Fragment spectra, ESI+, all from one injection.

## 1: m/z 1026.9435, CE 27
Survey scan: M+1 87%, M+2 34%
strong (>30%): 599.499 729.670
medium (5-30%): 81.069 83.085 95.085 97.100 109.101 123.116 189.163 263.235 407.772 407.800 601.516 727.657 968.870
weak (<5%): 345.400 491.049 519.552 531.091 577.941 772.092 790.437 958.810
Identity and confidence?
Tentative composition C66H124NO6+. tR 974 s.
Peak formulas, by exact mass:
  729.670 = C48H89O4+
  727.657 = C48H87O4+
  601.516 = C39H69O4+
  599.499 = C39H67O4+
  263.235 = C18H31O+
  189.163 = C14H21+
  123.116 = C9H15+
  109.101 = C8H13+
  97.100 = C7H13+
  95.085 = C7H11+
  83.085 = C6H11+
  81.069 = C6H9+

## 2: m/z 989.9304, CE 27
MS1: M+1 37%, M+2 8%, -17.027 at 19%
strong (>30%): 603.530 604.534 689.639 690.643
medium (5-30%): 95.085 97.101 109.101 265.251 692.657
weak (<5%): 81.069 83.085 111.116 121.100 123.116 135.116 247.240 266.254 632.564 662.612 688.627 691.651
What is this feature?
Composition C63H122NO6+; not identified further. What was isolated is the M+1 isotope of that ion. tR 975 s.

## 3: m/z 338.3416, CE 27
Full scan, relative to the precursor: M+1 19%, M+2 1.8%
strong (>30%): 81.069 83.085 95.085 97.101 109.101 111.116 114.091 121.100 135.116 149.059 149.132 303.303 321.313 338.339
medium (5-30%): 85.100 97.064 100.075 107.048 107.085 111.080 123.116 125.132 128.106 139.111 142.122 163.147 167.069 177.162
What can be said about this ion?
C22H44NO+; most likely C22H43NO as [M+H]+. No structure assigned. (p = 0.94). tR 976 s.
Peak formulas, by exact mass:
  338.339 = precursor
  321.313 = C22H41O+ (loss of NH3)
  303.303 = C22H39+ (loss of H2O + NH3)
  177.162 = C13H21+
  163.147 = C12H19+
  149.132 = C11H17+
  142.122 = C8H16NO+
  139.111 = C9H15O+
  135.116 = C10H15+
  128.106 = C7H14NO+
  125.132 = C9H17+
  123.116 = C9H15+
  121.100 = C9H13+
  114.091 = C6H12NO+
  111.116 = C8H15+
  111.080 = C7H11O+
  109.101 = C8H13+
  107.085 = C8H11+
  100.075 = C5H10NO+
  97.101 = C7H13+
  97.064 = C6H9O+
  95.085 = C7H11+
  85.100 = C6H13+
  83.085 = C6H11+
  81.069 = C6H9+

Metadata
Organism or sample type: Helicoverpa armigera
Instrument: Thermo Fusion Tribrid Orbitrap
Treatment: artificial diet (control)
Method: positive mode
Material: whole larvae
Medium: artificial diet
Time: early response (0.5-6 h)
This injection: sample source: Early
Study: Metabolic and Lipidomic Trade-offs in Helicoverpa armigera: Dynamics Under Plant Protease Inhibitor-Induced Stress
